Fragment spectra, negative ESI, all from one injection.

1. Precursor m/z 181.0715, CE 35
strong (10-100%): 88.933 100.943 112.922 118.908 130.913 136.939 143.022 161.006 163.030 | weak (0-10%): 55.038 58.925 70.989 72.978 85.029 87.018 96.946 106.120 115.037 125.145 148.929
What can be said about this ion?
Best ion formula, uncertain: C6H13O6-. A better scan would help confirm this. Some main peaks are unassigned, so the spectrum may be mixed. Retention time: 9.1 min.

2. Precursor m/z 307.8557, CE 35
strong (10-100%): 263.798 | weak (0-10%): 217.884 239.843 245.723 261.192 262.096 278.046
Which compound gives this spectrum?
Reads as inorganic or metal-containing ion. Estimated probability 0.65. Retention time: 9.0 min.

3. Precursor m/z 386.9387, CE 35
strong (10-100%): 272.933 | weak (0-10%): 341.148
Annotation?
Reads as inorganic or metal-containing ion. A better scan would help confirm this. Estimated probability 0.78. Retention time: 9.2 min.

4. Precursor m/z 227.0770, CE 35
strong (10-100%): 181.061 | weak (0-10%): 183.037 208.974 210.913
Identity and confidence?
Best ion formula, uncertain: C7H15O8-. Another ion of the same compound would help confirm this. Some main peaks are unassigned, so the spectrum may be mixed. Retention time: 9.1 min.

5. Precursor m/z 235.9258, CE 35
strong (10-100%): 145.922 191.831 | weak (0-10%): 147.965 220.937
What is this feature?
Reads as inorganic or metal-containing ion. Estimated probability 0.65. Retention time: 9.1 min.

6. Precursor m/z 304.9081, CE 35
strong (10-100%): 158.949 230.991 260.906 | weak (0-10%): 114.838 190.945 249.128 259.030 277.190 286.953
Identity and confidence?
Reads as inorganic or metal-containing ion. Estimated probability 0.65. Retention time: 9.2 min.

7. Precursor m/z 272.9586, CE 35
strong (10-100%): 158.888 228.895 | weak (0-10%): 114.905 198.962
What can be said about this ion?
Reads as inorganic or metal-containing ion. Estimated probability 0.65. Retention time: 9.2 min.

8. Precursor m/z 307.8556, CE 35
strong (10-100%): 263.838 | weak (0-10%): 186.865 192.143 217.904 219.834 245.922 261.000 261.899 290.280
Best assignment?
Reads as inorganic or metal-containing ion. Estimated probability 0.65. Retention time: 9.1 min.

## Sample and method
Listed for the study as a whole: Petroselinum crispum, blank sample
MS platform: LTQ-FT (Thermo Fisher Scientific)
Sample: tissue: root; organism: Petroselinum crispum; cultivar: Paramount; treatment: cultivation shelf grown, 15N labeled
Title: LC-MS analysis of parsley
Repository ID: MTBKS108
